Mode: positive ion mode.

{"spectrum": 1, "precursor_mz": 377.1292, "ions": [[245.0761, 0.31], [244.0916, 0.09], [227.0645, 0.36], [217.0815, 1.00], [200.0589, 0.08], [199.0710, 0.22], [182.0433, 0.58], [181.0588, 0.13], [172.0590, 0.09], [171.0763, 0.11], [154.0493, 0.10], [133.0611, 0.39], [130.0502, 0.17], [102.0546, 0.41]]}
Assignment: [M+H]+ of C13H20N4O9; a weak lead is Asp-Glu-Asn, NC(=O)CC(NC(=O)C(CCC(=O)O)NC(=O)C(N)CC(=O)O)C(=O)O or something close to it. Elutes at 103 s.
Ranked candidates for C13H20N4O9 [M+H]+: 0.64 Asp-Glu-Asn, NC(=O)CC(NC(=O)C(CCC(=O)O)NC(=O)C(N)CC(=O)O)C(=O)O; 0.36 other
Fragment ions: 102.0546: C4H8NO2+; 130.0502: C5H8NO3+; 133.0611: C4H9N2O3+; 154.0493: C7H8NO3+; 171.0763: C7H11N2O3+; 172.0590: C7H10NO4+; 182.0433: C8H8NO4+; 199.0710: C8H11N2O4+; 217.0815: C8H13N2O5+; 227.0645: C9H11N2O5+; 244.0916: C9H14N3O5+; 245.0761: C9H13N2O6+

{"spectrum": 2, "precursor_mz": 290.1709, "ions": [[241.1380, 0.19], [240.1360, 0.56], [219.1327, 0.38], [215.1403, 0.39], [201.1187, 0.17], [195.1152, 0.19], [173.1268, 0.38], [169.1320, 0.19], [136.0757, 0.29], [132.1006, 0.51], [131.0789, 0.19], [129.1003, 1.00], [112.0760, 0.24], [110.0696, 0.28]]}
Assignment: Fragments with one fitting formula: 136.0757 C8H10NO+. Elutes at 190 s.

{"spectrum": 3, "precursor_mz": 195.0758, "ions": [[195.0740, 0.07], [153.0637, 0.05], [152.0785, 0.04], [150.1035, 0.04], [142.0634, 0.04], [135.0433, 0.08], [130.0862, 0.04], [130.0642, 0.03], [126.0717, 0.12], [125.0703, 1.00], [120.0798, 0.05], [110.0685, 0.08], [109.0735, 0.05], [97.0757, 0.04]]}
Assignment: Likely formula C9H10N2O3 ([M+H]+, ion C9H11N2O3+). Elutes at 117 s.
Fragment ions: 97.0757: C5H9N2+; 120.0798: C8H10N+; 125.0703: C6H9N2O+; 135.0433: C8H7O2+; 195.0740: C9H11N2O3+ precursor

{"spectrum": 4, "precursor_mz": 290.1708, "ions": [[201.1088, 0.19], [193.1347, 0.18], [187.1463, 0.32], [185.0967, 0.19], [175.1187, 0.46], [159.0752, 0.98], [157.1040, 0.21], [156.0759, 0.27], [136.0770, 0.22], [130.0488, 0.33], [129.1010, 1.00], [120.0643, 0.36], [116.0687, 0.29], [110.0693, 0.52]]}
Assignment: Tentative composition C12H24N3O5+. Another ion of the same compound would help confirm this. Elutes at 116 s.

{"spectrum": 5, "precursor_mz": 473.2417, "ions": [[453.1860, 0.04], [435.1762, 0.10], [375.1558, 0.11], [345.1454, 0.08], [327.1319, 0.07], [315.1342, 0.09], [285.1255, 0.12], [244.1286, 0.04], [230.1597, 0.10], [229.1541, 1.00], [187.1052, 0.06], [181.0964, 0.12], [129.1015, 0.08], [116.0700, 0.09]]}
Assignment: Fragments with one fitting formula: 129.1015 C6H13N2O+, 116.0700 C5H10NO2+. Elutes at 177 s.

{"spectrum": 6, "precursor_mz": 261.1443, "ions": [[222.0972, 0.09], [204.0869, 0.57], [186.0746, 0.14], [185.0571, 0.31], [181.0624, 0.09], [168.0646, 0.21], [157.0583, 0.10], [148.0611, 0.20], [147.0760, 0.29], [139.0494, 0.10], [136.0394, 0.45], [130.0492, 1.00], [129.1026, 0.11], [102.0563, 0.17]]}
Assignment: Likely formula C11H20N2O5 ([M+H]+, ion C11H21N2O5+). A better scan would help confirm this. Elutes at 83 s.
Fragment ions: 129.1026: C6H13N2O+; 130.0492: C5H8NO3+; 136.0394: C7H6NO2+; 139.0494: C6H7N2O2+; 147.0760: C5H11N2O3+; 168.0646: C8H10NO3+; 186.0746: C8H12NO4+

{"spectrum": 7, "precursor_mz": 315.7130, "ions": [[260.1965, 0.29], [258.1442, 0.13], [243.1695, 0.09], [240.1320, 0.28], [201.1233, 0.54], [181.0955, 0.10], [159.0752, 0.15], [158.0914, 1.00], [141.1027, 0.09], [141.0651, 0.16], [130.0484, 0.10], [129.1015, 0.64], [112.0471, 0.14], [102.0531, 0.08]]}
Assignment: Not annotated. Elutes at 174 s.

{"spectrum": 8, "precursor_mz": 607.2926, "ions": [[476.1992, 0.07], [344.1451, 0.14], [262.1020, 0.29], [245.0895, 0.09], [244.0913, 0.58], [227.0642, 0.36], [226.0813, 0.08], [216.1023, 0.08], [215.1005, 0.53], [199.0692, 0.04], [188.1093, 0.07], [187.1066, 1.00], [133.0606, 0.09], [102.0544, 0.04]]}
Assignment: Tentative composition C24H43N6O12+. Elutes at 100 s.
Fragment ions: 133.0606: C4H9N2O3+; 187.1066: C8H15N2O3+; 215.1005: C7H13N5O3+•; 226.0813: C9H12N3O4+; 244.0913: C9H14N3O5+; 262.1020: C9H16N3O6+

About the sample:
Instrument: maXis
Sample metadata: medium: BHI broth, anaerobic; extract: methanol-water (4:1); run type: medium control; time: day 10
Data set: C.acnes and S.aureus BHI coculture
